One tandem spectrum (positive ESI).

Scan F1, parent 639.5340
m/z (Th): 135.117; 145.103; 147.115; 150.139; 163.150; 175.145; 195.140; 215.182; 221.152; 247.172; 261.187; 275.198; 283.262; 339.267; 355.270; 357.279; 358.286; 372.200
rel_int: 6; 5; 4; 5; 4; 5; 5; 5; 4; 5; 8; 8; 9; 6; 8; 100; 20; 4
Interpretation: Tentative composition C42H71O4+. This scan alone may not settle the call. Observed at 10.6 min.

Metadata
Source: Homo sapiens
Mass spectrometer: maXis
Preparation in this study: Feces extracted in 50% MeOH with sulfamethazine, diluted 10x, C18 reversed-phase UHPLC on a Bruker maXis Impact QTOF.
Method: C18 RP-UHPLC, Bruker maXis Impact
Extract: 50% methanol
Treatment: with buffer
Clinical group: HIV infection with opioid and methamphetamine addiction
Material: feces
Title: SEED - HNRC MIBI HIV fecal samples 04042019
Accession: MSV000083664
